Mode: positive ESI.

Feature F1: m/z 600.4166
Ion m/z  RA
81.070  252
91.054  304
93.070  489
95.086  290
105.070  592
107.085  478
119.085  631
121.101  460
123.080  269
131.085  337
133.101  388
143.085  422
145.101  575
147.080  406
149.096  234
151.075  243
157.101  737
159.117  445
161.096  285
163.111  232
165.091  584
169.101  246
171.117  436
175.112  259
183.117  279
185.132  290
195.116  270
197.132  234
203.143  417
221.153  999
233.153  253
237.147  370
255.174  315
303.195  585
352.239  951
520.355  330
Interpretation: Fragments with one fitting formula: 171.117 C13H15+, 169.101 C13H13+, 165.091 C10H13O2+, 163.111 C11H15O+, 159.117 C12H15+, 157.101 C12H13+, 151.075 C9H11O2+, 149.096 C10H13O+, 145.101 C11H13+, 143.085 C11H11+, 131.085 C10H11+, 123.080 C8H11O+, 119.085 C9H11+, 107.085 C8H11+, 105.070 C8H9+, 95.086 C7H11+, 93.070 C7H9+, 91.054 C7H7+, 81.070 C6H9+. Often a marker: 91.054 (benzyl or tropylium); isomers are possible. It comes off at 508 s.

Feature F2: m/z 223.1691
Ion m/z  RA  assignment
79.054  563  C6H7+
81.034  74  C5H5O+
81.070  324  C6H9+
83.049  50  C5H7O+
83.086  136  C6H11+
87.044  353  C4H7O2+
91.054  257  C7H7+
93.070  999  C7H9+
95.049  318  C6H7O+
95.085  207  C7H11+
97.065  47  C6H9O+
105.070  229  C8H9+
107.085  373  C8H11+
109.065  86  C7H9O+
109.101  55  C8H13+
113.060  351  C6H9O2+
117.070  135  C9H9+
119.086  94  C9H11+
121.065  108  C8H9O+
121.101  134
131.085  113
135.080  103  C9H11O+
135.116  52
139.075  246  C8H11O2+
145.101  65  C11H13+
149.132  75  C11H17+
153.091  495  C9H13O2+
155.975  48
161.132  61  C12H17+
163.111  89  C11H15O+
163.148  125  C12H19+
179.143  45  C12H19O+
187.148  40
200.972  39
205.158  80  C14H21O+
223.169  290  precursor
Interpretation: Tentatively the lipid FA 14:3 (C14H22O2, [M+H]+). (p = 0.66). It comes off at 509 s.

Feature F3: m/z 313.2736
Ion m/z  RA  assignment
71.086  310  C5H11+
81.070  153  C6H9+
83.086  125  C6H11+
85.065  10
85.101  212  C6H13+
89.060  39
93.070  18  C7H9+
95.085  240  C7H11+
97.101  73  C7H13+
103.075  27  C5H11O2+
109.101  127  C8H13+
111.117  17  C8H15+
117.091  12
121.101  16
123.117  47
125.133  11
135.116  10
137.133  29  C10H17+
239.237  44  C16H31O+
257.247  77  C16H33O2+
313.273  999  precursor
Interpretation: Probably MG 16:0, C19H38O4, as [M+H-H2O]+. (p = 0.89). It comes off at 512 s.

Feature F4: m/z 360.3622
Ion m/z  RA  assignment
79.054  29  C6H7+
81.034  36
81.070  47  C6H9+
85.028  36
91.054  720  C7H7+
93.070  52  C7H9+
95.049  25
95.085  35  C7H11+
105.070  26
119.085  180  C9H11+
121.101  70
129.069  27
131.085  24
133.101  32
135.117  33
143.085  23
145.101  23
147.117  23
157.101  37
171.117  43
185.132  27
219.211  35  C16H27+
268.300  232  C18H38N+
283.242  95
301.254  30
343.263  24
360.362  999  precursor
Interpretation: Likely Cetalkonium, CCCCCCCCCCCCCCCC[N+](C)(C)Cc1ccccc1 or a close isomer (C25H46N, [M]+). (p = 0.81). It comes off at 513 s.
Structure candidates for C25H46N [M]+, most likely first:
- Cetalkonium, CCCCCCCCCCCCCCCC[N+](C)(C)Cc1ccccc1 0.81
- not listed 0.19

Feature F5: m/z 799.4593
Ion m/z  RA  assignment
73.029  69  C3H5O2+
79.055  78  C6H7+
81.034  19  C5H5O+
81.070  70  C6H9+
83.086  19  C6H11+
83.960  19
85.028  56  C4H5O2+
91.039  37  C3H7O3+
91.054  45  C7H7+
93.070  85  C7H9+
95.086  44  C7H11+
97.023  15
97.028  106  C5H5O2+
99.044  18  C5H7O2+
101.023  23  C4H5O3+
105.070  24  C8H9+
107.085  29  C8H11+
109.029  18  C6H5O2+
109.101  31  C8H13+
119.085  23  C9H11+
121.101  41
127.039  33  C6H7O3+
130.891  17
131.086  19  C10H11+
133.101  24
135.117  25
223.132  28  C13H19O3+
243.084  33  C9H16NaO6+
263.287  16
291.196  23  C18H27O3+
307.223  20  C17H32NaO3+
331.187  45  C18H28NaO4+
491.262  179
549.267  53
669.932  16
799.459  999  precursor
Interpretation: Ion C43H68NaO12+, likely [M+Na]+ of C43H68O12; structure open. This ion alone may not settle the call. (p = 0.84). It comes off at 517 s.

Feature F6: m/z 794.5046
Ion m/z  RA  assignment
79.054  323  C6H7+
81.070  374  C6H9+
83.086  75  C6H11+
91.054  195  C7H7+
93.070  371  C7H9+
95.049  63  C6H7O+
95.085  211  C7H11+
97.028  91  C5H5O2+
97.101  129  C7H13+
105.070  118  C8H9+
107.086  197  C8H11+
109.064  62  C7H9O+
109.101  90  C8H13+
117.070  92  C9H9+
119.086  161  C9H11+
121.101  200
125.096  108  C8H13O+
131.085  109  C10H11+
133.101  144
135.116  128
145.101  103  C11H13+
159.117  112  C12H15+
189.113  61  C9H17O4+
215.179  69  C16H23+
223.133  227  C13H19O3+
245.135  67
273.186  93
291.195  999  C18H27O3+
307.226  910  C19H31O3+
321.833  63
341.211  62  C22H29O3+
365.233  364  C21H33O5+
375.224  72
448.082  75
558.531  65
597.415  691  C37H57O6+
Interpretation: Ion C43H72NO12+, likely [M+NH4]+ of C43H68O12; structure open. (p = 0.89). It comes off at 517 s.

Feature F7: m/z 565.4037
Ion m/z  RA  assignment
79.054  157  C6H7+
81.070  285  C6H9+
91.054  200  C7H7+
93.070  387  C7H9+
95.086  351  C7H11+
105.070  543  C8H9+
107.085  358  C8H11+
109.101  195  C8H13+
119.085  636  C9H11+
121.101  611
131.085  299  C10H11+
133.101  487
135.117  194
143.085  334  C11H11+
145.101  556  C11H13+
147.117  168  C11H15+
157.101  561  C12H13+
159.117  282  C12H15+
165.091  253  C10H13O2+
169.101  280  C13H13+
171.117  341  C13H15+
173.132  264  C13H17+
181.102  181  C14H13+
183.117  253  C14H15+
185.132  205  C14H17+
195.117  271  C15H15+
197.132  220  C15H17+
199.148  209  C15H19+
207.117  191  C16H15+
209.132  302  C16H17+
211.147  184  C16H19+
221.154  298  C14H21O2+
223.148  204  C17H19+
235.149  162  C18H19+
547.394  169  C40H51O+
565.404  999  precursor
Interpretation: Tentatively CC(C#CC1=C(C)CC(O)CC1(C)C)=CC=CC(C)=CC=CC=C(C)C=CC=C(C)C#CC1C(C)=CC(O)CC1(C)C or a related isomer (C40H52O2, [M+H]+). (p = 0.51). It comes off at 518 s.
Structure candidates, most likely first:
- violaxanthin, CC(C=CC=C(C)C=CC12OC1(C)CC(O)CC2(C)C)=CC=CC=C(C)C=CC=C(C)C=CC12OC1(C)CC(O)CC2(C)C as [M+H-2H2O]+ 0.05
- CC(C#CC1=C(C)CC(O)CC1(C)C)=CC=CC(C)=CC=CC=C(C)C=CC=C(C)C#CC1C(C)=CC(O)CC1(C)C as [M+H]+ 0.05
- not listed 0.90

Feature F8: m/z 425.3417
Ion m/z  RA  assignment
79.054  116  C6H7+
81.070  692  C6H9+
83.086  108  C6H11+
93.070  176  C7H9+
95.085  734  C7H11+
97.101  77  C7H13+
98.975  214
105.070  142  C8H9+
107.086  306  C8H11+
109.101  634  C8H13+
116.986  146
119.086  220  C9H11+
121.101  279
123.117  333
131.086  95  C10H11+
133.101  213
135.116  310
137.096  98  C9H13O+
137.132  243  C10H17+
145.101  131  C11H13+
147.117  202  C11H15+
149.132  132  C11H17+
159.117  142  C12H15+
161.132  185  C12H17+
163.148  93  C12H19+
165.091  999  C10H13O2+
173.132  95  C13H17+
175.148  111  C13H19+
187.148  86  C14H19+
189.163  109  C14H21+
201.163  80  C15H21+
203.179  127  C15H23+
215.179  96  C16H23+
217.194  101  C16H25+
379.252  189
407.367  132
Interpretation: Tentatively alpha-Tocotrienol, CC(C)=CCCC(C)=CCCC(C)=CCCC1(C)CCc2c(C)c(O)c(C)c(C)c2O1 or a related isomer (C29H44O2, [M+H]+). (p = 0.51). It comes off at 519 s.
Structure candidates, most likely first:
- alpha-Tocotrienol, CC(C)=CCCC(C)=CCCC(C)=CCCC1(C)CCc2c(C)c(O)c(C)c(C)c2O1 as [M+H]+ 0.30
- C=C(CCC=C(C)CCC=C(C)CCC=C(C)C)CCc1c(C)c(O)c(C)c(C)c1O as [M+H]+ 0.07
- CC(C)=CCCC(C)=CCCC(C)=CCCC(C)(O)CCc1c(C)c(O)c(C)c(C)c1O as [M+H-H2O]+ 0.05
- C=CC(=C(C)CCC=C(C)CCCC(C)C)C1(C)CCc2c(C)c(O)c(C)c(C)c2O1 as [M+H]+ 0.04
- CC(C)=CCCC(C)=CCCC(C)=CCCC(C)(O)CCc1c(C)c(C)c(O)c(O)c1C as [M+H-H2O]+ 0.04
- not listed 0.50

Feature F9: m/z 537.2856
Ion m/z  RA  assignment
81.070  55  C6H9+
86.096  84  C5H12N+
95.085  21  C7H11+
98.984  103
104.107  130  C5H14NO+
105.070  21  C8H9+
107.085  29  C8H11+
107.974  19
109.101  27  C8H13+
121.101  27
125.000  33
155.010  129
173.020  33
184.073  38  C10H8N4+•
240.099  24  C13H12N4O+•
282.280  56
407.221  58  C24H29N3O3+•
421.241  101  C30H31NO+•
422.246  71
436.261  36  C29H32N4+•
437.268  101
464.245  21
506.060  22
509.291  215  C32H37N4O2+
522.263  22  C32H34N4O3+•
537.285  999  precursor
Interpretation: Ion formula probably C33H37N4O3+. (p = 0.54). It comes off at 521 s.

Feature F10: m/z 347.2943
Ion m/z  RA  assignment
79.054  381  C6H7+
81.070  999  C6H9+
83.086  132  C6H11+
91.054  241  C7H7+
93.070  548  C7H9+
95.049  42  C6H7O+
95.085  920  C7H11+
97.101  85  C7H13+
105.070  235  C8H9+
107.085  324  C8H11+
109.101  399  C8H13+
119.085  159  C9H11+
121.101  632
123.117  185
133.101  226
135.117  400
137.132  97  C10H17+
147.117  187  C11H15+
149.132  198  C11H17+
151.148  37
161.132  172  C12H17+
163.148  89  C12H19+
175.148  110  C13H19+
177.164  92  C13H21+
189.163  67  C14H21+
191.179  112  C14H23+
203.179  34
205.195  65  C15H25+
245.226  31
287.273  266  C21H35+
347.294  206  precursor
Interpretation: Tentatively the lipid FA 23:4 (C23H38O2, [M+H]+). (p = 0.69). It comes off at 525 s.

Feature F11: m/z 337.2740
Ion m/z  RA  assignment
71.049  46  C4H7O+
71.086  35
79.054  416  C6H7+
81.034  106  C5H5O+
81.070  999  C6H9+
83.049  50  C5H7O+
83.086  202  C6H11+
91.054  287  C7H7+
93.070  516  C7H9+
95.049  77  C6H7O+
95.085  958  C7H11+
97.065  61  C6H9O+
97.101  135  C7H13+
105.070  170  C8H9+
107.085  306  C8H11+
109.101  375  C8H13+
111.080  35
111.117  34
119.085  174  C9H11+
121.101  514
123.117  123
133.101  169
135.117  248
137.132  50  C10H17+
147.116  98  C11H15+
149.132  101  C11H17+
161.133  85  C12H17+
163.148  64  C12H19+
175.147  57  C13H19+
177.164  65  C13H21+
259.242  79  C19H31+
277.252  136  C19H33O+
Interpretation: Ion C21H37O3+, likely [M+H-H2O]+ of C21H38O4; structure open. (p = 0.87). It comes off at 525 s.

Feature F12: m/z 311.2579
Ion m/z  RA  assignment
71.086  999  C5H11+
79.054  164  C6H7+
81.070  611  C6H9+
83.086  193  C6H11+
91.054  124  C7H7+
93.070  238  C7H9+
95.085  518  C7H11+
97.065  81  C6H9O+
97.101  112  C7H13+
99.080  894  C6H11O+
105.070  156  C8H9+
107.085  232  C8H11+
109.101  227  C8H13+
111.080  73  C7H11O+
119.085  132  C9H11+
121.101  250
123.117  117
131.085  131  C10H11+
135.117  200
137.132  100  C10H17+
145.101  113  C11H13+
147.117  660  C11H15+
149.132  89  C11H17+
153.127  264  C10H17O+
163.112  113  C11H15O+
163.148  168  C12H19+
165.127  172  C11H17O+
167.143  78  C11H19O+
173.132  110
181.159  145  C12H21O+
233.226  70  C17H29+
243.210  260  C18H27+
261.221  312  C18H29O+
270.279  159
279.232  842  C18H31O2+
311.258  109  precursor
Interpretation: Tentatively the lipid FA 18:2;O methyl ester (C19H34O3, [M+H]+). (p = 0.64). It comes off at 528 s.

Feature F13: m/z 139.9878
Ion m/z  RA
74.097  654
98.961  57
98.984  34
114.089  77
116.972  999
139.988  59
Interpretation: Reads as inorganic or metal-containing ion. (p = 0.80). It comes off at 529 s.

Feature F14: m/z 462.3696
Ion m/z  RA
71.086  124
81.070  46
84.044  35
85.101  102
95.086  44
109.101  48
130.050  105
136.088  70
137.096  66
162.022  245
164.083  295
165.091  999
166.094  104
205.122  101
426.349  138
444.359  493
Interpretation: Mass differences fit H2O to 444.359, 2 H2O to 426.349. Candidate ion formulas, none certain: C25H53NO4P+ (score 0.73, explains 83%); C27H48N3O3+ (score 0.24, explains 83%). If right, neutral C25H52NO4P, [M+H]+. Assuming C25H53NO4P+: fragment formulas: 444.359 C25H51NO3P+, 137.096 C9H13O+, 109.101 C8H13+, 95.086 C7H11+, 85.101 C6H13+, 81.070 C6H9+, 71.086 C5H11+. It comes off at 529 s.

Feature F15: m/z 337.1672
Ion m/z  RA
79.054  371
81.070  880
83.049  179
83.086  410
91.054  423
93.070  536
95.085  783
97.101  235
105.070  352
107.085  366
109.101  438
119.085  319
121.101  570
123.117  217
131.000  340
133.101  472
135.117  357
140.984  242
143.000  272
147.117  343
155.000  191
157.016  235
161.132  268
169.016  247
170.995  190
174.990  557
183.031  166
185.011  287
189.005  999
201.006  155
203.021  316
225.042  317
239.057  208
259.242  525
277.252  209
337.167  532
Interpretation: Reads as nickel adduct ion (NiC18H31O2+). This scan alone may not settle the call. (p = 0.93). It comes off at 530 s.

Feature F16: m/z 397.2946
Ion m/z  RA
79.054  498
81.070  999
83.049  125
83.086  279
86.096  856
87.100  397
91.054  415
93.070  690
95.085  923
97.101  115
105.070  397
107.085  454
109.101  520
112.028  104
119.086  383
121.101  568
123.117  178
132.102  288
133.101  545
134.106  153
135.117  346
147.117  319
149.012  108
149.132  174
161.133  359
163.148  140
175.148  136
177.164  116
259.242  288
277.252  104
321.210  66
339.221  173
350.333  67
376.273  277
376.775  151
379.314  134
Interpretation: Fragments with one fitting formula: 163.148 C12H19+, 161.133 C12H17+, 149.132 C11H17+, 147.117 C11H15+, 132.102 C6H14NO2+, 119.086 C9H11+, 109.101 C8H13+, 107.085 C8H11+, 105.070 C8H9+, 97.101 C7H13+, 95.085 C7H11+, 93.070 C7H9+, 91.054 C7H7+, 86.096 C5H12N+, 83.086 C6H11+, 83.049 C5H7O+, 81.070 C6H9+, 79.054 C6H7+. Often a marker: 91.054 (benzyl or tropylium), 86.096 (leucine or isoleucine immonium); isomers are possible. It comes off at 532 s.

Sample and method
Listed for the study as a whole: Homo sapiens, Solanum lycopersicum
Acquired on: Q Exactive
This injection: group: mixture percent fecal 1_fecal 2_tomato_serum: 40_20_20_20; extract: 70/30 methanol/water, SPE; material: mixture of extracts; method: C18-RTshift chromatography, positive mode, Q Exactive
Dataset: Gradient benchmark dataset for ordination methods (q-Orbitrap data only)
